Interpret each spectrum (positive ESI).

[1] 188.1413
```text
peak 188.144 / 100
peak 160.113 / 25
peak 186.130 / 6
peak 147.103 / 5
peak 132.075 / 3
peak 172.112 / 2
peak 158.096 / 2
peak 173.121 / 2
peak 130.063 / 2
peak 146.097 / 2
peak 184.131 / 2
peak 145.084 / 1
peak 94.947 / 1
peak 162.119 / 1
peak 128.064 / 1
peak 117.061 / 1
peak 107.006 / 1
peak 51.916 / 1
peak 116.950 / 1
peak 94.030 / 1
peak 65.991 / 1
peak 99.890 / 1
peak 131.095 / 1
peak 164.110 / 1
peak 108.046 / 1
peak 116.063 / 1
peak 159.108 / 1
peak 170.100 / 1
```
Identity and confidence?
C13H18N+; most likely C13H17N as [M+H]+. No structure assigned. RT = 3.3 min.
Peak formulas, by exact mass: 188.144 C13H18N+ precursor; 172.112 C12H14N+; 160.113 C11H14N+; 158.096 C11H12N+; 146.097 C10H12N+
Ranked candidates for C13H17N [M+H]+: 7-methyl-1-azatricyclo[7.3.1.05,13]trideca-5,7,9(13)-triene, Cc1cc2c3c(c1)CCCN3CCC2: 17%; 1,2,3,4,5,6,7,8-octahydroacridine, c1c2c(nc3c1CCCC3)CCCC2: 13%; 9-methyl-2,3,5,6,7,8-hexahydro-1H-cyclopenta[b]quinoline, Cc1c2c(nc3c1CCC3)CCCC2: 4%; not listed: 66%

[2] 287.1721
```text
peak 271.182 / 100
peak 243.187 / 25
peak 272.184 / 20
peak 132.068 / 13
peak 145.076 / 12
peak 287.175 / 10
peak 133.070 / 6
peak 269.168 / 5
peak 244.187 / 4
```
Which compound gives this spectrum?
Best ion formula, uncertain: C17H23N2O2+. RT = 3.6 min

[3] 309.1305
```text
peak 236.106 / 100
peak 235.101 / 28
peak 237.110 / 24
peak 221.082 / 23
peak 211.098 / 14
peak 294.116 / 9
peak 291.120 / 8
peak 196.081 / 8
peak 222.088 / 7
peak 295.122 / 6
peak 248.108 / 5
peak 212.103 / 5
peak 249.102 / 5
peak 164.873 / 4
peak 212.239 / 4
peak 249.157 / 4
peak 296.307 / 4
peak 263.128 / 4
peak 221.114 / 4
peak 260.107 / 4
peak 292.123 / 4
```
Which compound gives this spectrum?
Likely metal adduct ion. RT = 3.2 min

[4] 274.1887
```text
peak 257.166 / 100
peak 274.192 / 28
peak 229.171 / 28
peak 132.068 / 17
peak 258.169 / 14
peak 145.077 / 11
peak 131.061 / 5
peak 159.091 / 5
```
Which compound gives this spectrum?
Best ion formula, uncertain: C16H24N3O+. RT = 3.3 min.
Peak formulas, by exact mass: 274.192 C16H24N3O+ precursor; 257.166 C16H21N2O+; 229.171 C15H21N2+; 159.091 C10H11N2+; 145.077 C9H9N2+; 131.061 C8H7N2+
Ranked candidates for C16H23N3O [M+H]+: NC(=O)CCCCCCCCc1nc2ccccc2[nH]1 (in silico): 16%; not listed: 84%

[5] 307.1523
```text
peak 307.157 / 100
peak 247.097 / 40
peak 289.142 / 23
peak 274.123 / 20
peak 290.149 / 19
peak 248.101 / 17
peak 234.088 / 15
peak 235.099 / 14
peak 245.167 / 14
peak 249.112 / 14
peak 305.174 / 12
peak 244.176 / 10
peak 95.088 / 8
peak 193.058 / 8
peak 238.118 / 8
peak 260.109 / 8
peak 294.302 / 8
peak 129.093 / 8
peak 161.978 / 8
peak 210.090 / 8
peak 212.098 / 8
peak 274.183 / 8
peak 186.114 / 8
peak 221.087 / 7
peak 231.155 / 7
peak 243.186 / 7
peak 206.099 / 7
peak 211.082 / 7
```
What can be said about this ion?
Best ion formula, uncertain: C17H23O5+. RT = 3.4 min

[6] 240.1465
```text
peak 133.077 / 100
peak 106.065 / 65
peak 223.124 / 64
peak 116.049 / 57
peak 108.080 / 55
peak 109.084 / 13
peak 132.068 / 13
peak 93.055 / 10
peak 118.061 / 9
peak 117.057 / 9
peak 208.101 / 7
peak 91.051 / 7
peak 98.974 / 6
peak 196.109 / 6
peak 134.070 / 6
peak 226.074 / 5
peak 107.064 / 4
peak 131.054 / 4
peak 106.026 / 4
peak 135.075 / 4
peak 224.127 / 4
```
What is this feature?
[M+H]+ of C15H17N3, probably Ditolylguanidine, Cc1ccccc1N=C(N)Nc1ccccc1C. A better scan would help confirm this. RT = 3.4 min.
Peak formulas, by exact mass: 223.124 C15H15N2+; 134.070 C7H8N3+; 133.077 C8H9N2+ from *C(N)=Nc1ccccc1C; 116.049 C8H6N+; 108.080 C7H10N+ from *Nc1ccccc1C; 106.065 C7H8N+ from *Nc1ccccc1C
Ranked candidates for C15H17N3 [M+H]+: Ditolylguanidine, Cc1ccccc1N=C(N)Nc1ccccc1C: 88%; not listed: 12%

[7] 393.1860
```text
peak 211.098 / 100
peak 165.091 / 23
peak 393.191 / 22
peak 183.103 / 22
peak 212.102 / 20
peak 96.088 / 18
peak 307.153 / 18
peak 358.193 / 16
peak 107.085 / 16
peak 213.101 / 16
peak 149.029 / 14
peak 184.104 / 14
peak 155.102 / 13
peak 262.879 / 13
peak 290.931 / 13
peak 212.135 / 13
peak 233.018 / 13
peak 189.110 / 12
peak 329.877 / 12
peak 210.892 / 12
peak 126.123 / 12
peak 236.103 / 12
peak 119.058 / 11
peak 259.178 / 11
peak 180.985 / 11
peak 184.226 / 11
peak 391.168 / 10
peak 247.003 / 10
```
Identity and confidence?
Best ion formula, uncertain: C21H29O7+. A better scan would help confirm this. Much of the strong signal is not assigned to this ion. RT = 3.5 min

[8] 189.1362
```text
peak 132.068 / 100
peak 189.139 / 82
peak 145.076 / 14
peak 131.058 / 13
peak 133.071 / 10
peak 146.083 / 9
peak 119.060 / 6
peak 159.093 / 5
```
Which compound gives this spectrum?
[M+H]+ of C12H16N2; best candidate, uncertain: 2-pentyl-1H-benzimidazole, CCCCCc1nc2ccccc2[nH]1. A better scan would help confirm this. RT = 3.4 min.
Peak formulas, by exact mass: 189.139 C12H17N2+ precursor; 159.093 C10H11N2+; 145.076 C9H9N2+; 119.060 C7H7N2+
Ranked candidates for C12H16N2 [M+H]+: 2-pentyl-1H-benzimidazole, CCCCCc1nc2ccccc2[nH]1: 58%; 2-(3-methylbutyl)-1H-pyrrolo[2,3-b]pyridine, CC(C)CCc1cc2cccnc2[nH]1: 5%; not listed: 37%

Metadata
Mass spectrometer: impact
Method: injection 20 uL
Material: sea surface water
Extract: C18 solid-phase filter
Project: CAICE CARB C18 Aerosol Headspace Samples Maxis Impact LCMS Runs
